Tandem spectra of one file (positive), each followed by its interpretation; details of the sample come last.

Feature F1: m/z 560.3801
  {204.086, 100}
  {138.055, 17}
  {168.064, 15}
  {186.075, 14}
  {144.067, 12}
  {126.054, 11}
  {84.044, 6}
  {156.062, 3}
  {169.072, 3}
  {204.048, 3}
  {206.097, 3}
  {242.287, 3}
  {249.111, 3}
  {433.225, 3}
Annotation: Ion formula probably C29H54NO9+. RT 371 s.
Peak assignments: 204.086 = C8H14NO5+; 186.075 = C8H12NO4+; 138.055 = C7H8NO2+; 84.044 = C4H6NO+

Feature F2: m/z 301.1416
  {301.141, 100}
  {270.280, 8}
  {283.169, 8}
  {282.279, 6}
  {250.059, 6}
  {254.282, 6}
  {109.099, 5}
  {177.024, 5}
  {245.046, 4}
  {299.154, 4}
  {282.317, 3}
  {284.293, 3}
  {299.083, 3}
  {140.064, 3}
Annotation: Ion formula probably C16H22NaO4+. A better scan would help confirm this. RT 365 s.

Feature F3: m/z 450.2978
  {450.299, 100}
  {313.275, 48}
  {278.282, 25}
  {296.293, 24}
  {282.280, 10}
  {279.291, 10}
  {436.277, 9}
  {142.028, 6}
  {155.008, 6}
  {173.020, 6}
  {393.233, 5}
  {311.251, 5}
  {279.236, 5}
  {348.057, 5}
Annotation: Ion formula probably C22H45NO6P+. A better scan would help confirm this. RT 362 s.

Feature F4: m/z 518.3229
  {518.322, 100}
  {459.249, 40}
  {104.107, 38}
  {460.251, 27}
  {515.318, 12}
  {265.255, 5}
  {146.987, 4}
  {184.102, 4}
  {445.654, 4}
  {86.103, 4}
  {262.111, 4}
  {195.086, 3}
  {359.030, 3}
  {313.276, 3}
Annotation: Likely the lipid LPC 16:0 (C24H50NO7P, [M+Na]+). RT 371 s.
Peak assignments: 518.322 = precursor; 459.249 = C21H41NaO7P+ loss of C3H9N; 313.276 = C19H37O3+; 265.255 = C18H33O+; 104.107 = C5H14NO+

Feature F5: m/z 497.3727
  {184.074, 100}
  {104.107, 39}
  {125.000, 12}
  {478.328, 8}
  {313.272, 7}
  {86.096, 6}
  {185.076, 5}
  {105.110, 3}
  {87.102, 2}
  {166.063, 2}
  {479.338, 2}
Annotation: Ion formula probably C24H54N2O6P+. This ion alone may not settle the call. RT 374 s.
Peak assignments: 313.272 = C19H37O3+ loss of C5H17N2O3P; 184.074 = C5H15NO4P+; 104.107 = C5H14NO+; 86.096 = C5H12N+

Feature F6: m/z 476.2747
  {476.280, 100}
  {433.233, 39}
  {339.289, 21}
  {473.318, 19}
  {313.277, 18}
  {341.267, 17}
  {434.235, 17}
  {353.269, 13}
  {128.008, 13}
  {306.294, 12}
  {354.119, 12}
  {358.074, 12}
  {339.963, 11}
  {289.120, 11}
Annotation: Ion formula C21H44NNaO7P+; adduct and structure open. A better scan would help confirm this. RT 361 s.

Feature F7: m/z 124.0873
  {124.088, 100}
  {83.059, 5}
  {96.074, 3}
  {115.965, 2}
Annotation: Ion formula probably C6H10N3+. RT 373 s.

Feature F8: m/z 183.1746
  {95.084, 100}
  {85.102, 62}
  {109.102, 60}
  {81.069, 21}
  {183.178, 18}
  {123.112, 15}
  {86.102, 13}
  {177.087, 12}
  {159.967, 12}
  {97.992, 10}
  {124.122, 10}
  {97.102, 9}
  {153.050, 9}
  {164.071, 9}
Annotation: Ion formula C12H23O+; adduct and structure open. A better scan would help confirm this. RT 367 s.

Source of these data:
Organism: Homo sapiens
Acquired on: impact
Study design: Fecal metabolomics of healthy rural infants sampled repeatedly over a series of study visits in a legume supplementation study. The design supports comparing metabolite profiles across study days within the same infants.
This injection: material: feces; method: C18 reverse phase, ESI positive, Maxis Impact HD; time: day 0; extract: ethanol-water (9:1); clinical group: healthy
Data set: Malawi Legume Study
